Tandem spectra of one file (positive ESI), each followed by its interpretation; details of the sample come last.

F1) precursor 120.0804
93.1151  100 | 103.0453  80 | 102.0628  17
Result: Best ion formula, uncertain: C8H10N+. A better scan would help confirm this. Much of the strong signal is not assigned to this ion. Eluted at 7.9 min.

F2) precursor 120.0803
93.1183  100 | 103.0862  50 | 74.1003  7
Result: Best ion formula, uncertain: C8H10N+. A better scan would help confirm this. Much of the strong signal is not assigned to this ion. Eluted at 7.9 min.

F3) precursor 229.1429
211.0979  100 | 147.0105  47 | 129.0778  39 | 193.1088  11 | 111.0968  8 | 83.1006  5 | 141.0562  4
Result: Best ion formula, uncertain: C12H21O4+. A better scan would help confirm this. Much of the strong signal is not assigned to this ion. Eluted at 7.8 min.

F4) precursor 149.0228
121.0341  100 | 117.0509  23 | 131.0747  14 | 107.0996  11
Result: Best ion formula, uncertain: C8H5O3+. A better scan would help confirm this. Much of the strong signal is not assigned to this ion. Eluted at 7.8 min.

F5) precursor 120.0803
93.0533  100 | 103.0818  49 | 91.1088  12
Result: Best ion formula, uncertain: C8H10N+. A better scan would help confirm this. Much of the strong signal is not assigned to this ion. Eluted at 7.9 min.

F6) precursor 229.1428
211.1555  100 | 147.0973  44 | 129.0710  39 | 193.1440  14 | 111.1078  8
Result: Best ion formula, uncertain: C12H21O4+. A better scan would help confirm this. Much of the strong signal is not assigned to this ion. Eluted at 7.8 min.

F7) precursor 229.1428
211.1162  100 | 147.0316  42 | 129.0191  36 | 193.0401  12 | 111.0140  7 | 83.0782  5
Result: Best ion formula, uncertain: C12H21O4+. A better scan would help confirm this. Much of the strong signal is not assigned to this ion. Eluted at 7.8 min.

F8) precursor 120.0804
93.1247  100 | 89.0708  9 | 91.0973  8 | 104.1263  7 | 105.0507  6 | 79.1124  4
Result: Best ion formula, uncertain: C8H10N+. A better scan would help confirm this. Much of the strong signal is not assigned to this ion. Eluted at 7.8 min.

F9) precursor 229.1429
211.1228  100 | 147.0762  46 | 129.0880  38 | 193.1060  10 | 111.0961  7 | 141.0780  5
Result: Best ion formula, uncertain: C12H21O4+. A better scan would help confirm this. Much of the strong signal is not assigned to this ion. Eluted at 7.9 min.

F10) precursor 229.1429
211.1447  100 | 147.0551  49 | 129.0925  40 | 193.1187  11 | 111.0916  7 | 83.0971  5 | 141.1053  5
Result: Best ion formula, uncertain: C12H21O4+. A better scan would help confirm this. Much of the strong signal is not assigned to this ion. Eluted at 7.9 min.

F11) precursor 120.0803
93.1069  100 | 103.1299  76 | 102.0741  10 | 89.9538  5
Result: Best ion formula, uncertain: C8H10N+. A better scan would help confirm this. Much of the strong signal is not assigned to this ion. Eluted at 7.9 min.

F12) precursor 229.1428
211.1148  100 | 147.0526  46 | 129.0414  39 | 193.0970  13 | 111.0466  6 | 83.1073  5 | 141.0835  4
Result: Best ion formula, uncertain: C12H21O4+. A better scan would help confirm this. Much of the strong signal is not assigned to this ion. Eluted at 7.8 min.

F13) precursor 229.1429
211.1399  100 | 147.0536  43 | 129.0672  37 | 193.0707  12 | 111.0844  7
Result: Best ion formula, uncertain: C12H21O4+. A better scan would help confirm this. Much of the strong signal is not assigned to this ion. Eluted at 7.9 min.

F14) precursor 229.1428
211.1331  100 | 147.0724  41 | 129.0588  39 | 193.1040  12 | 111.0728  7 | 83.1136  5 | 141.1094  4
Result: Best ion formula, uncertain: C12H21O4+. A better scan would help confirm this. (p = 0.73). Eluted at 7.9 min.
Peak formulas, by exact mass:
- m/z 211.1331 C12H19O3+ loss of H2O

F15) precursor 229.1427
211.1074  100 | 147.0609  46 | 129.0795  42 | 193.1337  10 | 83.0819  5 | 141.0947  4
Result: Composition C12H21O4+; not identified further. A better scan would help confirm this. Much of the strong signal is not assigned to this ion. Eluted at 7.8 min.

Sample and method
Species: Homo sapiens
Mass spectrometer: LTQ Orbitrap Velos (Thermo Scientific)
Sample: material: maternal plasma
Dataset: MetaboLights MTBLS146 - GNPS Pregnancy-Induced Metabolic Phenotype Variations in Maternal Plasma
